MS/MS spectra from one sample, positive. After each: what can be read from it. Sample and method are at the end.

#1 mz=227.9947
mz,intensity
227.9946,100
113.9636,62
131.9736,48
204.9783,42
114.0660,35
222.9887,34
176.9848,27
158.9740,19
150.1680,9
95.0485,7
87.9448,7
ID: Reads as inorganic or metal-containing ion. (p = 0.80). It comes off at 7.0 min.

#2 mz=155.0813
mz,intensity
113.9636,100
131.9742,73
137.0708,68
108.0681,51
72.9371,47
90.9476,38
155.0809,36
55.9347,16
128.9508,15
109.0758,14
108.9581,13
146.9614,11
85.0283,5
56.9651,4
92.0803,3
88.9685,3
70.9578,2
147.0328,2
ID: Likely formula C7H10N2O2 ([M+H]+, ion C7H11N2O2+). Some main peaks are unassigned, so the spectrum may be mixed. It comes off at 7.0 min.

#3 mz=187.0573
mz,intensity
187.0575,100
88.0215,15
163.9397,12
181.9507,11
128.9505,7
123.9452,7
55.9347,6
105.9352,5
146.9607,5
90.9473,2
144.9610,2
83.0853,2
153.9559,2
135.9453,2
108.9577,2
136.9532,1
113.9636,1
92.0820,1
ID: Tentative composition C6H12NaO5+. This spectrum alone may not be enough to confirm it. It comes off at 6.9 min.

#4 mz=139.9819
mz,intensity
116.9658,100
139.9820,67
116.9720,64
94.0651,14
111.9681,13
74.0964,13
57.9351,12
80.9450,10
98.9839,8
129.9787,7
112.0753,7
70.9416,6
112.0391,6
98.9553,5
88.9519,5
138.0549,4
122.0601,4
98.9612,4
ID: Reads as inorganic or metal-containing ion. (p = 0.80). It comes off at 6.9 min.

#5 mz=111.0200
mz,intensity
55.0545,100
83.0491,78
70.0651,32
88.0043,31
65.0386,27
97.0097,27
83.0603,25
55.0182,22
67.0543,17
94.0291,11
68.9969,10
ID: Small ions: 55.0182 C3H3O+. It comes off at 6.8 min.

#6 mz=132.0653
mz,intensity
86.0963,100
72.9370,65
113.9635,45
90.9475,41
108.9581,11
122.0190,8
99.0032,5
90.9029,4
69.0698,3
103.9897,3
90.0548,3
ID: Tentative composition C5H10NO3+. Another ion of the same compound would help confirm this. Some main peaks are unassigned, so the spectrum may be mixed. It comes off at 6.9 min.

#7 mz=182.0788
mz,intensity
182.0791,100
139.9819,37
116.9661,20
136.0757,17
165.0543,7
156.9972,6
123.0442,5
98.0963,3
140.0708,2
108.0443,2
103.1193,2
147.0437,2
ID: Small ions: 140.0708 C7H10NO2+, 108.0443 C6H6NO+, 98.0963 C6H12N+. It comes off at 6.9 min.

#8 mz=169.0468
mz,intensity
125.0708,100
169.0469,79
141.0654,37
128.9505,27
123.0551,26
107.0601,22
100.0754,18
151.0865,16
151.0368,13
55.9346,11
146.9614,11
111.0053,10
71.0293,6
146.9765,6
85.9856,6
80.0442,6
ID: Tentative composition C6H10NaO4+. Another ion of the same compound would help confirm this. It comes off at 6.8 min.

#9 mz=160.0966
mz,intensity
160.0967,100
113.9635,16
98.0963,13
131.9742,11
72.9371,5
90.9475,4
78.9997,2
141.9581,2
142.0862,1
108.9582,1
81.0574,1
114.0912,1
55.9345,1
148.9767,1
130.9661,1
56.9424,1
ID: Tentative composition C7H14NO3+. It comes off at 6.9 min.

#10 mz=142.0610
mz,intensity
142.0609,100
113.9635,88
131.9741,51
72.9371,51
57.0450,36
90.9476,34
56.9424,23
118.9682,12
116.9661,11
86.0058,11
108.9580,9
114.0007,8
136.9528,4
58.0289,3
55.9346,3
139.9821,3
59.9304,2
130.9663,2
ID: Reads as inorganic or metal-containing ion. (p = 0.80). It comes off at 6.9 min.

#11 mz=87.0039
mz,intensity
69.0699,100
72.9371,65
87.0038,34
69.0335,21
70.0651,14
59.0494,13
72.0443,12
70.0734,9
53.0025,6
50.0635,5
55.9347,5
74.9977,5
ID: Unknown. It comes off at 6.8 min.

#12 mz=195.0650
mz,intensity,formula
153.0544,100,C8H9O3+ loss of C2H2O
149.0596,26,C9H9O2+ loss of CH2O2
125.0596,22,C7H9O2+ loss of C3H2O2
195.0648,9,C10H11O4+ (precursor)
111.0439,6,C6H7O2+ loss of C4H4O2
177.0537,6,C10H9O3+ loss of H2O
89.0599,3,
138.0658,3,
93.0333,2,
119.0489,2,
ID: [M+H]+ of C10H10O4; a weak lead is Vanillin acetate, COc1cc(C=O)ccc1OC(C)=O or something close to it. (p = 0.54). It comes off at 6.9 min.
Structure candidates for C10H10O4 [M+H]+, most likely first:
Vanillin acetate, COc1cc(C=O)ccc1OC(C)=O 0.33
(5-formyl-2-methoxyphenyl) acetate, COc1ccc(C=O)cc1OC(C)=O 0.07
other 0.60

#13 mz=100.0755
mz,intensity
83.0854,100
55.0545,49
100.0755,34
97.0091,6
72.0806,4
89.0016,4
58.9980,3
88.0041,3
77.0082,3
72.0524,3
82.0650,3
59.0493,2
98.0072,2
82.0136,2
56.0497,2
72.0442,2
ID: The ion is C5H10NO+. It comes off at 7.0 min.

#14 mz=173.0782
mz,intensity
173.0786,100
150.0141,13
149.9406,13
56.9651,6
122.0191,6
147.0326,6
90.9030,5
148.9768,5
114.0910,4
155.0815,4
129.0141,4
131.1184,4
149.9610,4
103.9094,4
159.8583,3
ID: The ion is C6H14NaO4+. Another ion of the same compound would help confirm this. It comes off at 7.0 min.

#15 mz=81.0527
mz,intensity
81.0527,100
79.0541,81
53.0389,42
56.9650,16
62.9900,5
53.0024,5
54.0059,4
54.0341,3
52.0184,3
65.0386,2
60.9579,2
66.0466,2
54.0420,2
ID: Unassigned. It comes off at 6.8 min.

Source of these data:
Source: Homo sapiens
Material: cord serum
Method: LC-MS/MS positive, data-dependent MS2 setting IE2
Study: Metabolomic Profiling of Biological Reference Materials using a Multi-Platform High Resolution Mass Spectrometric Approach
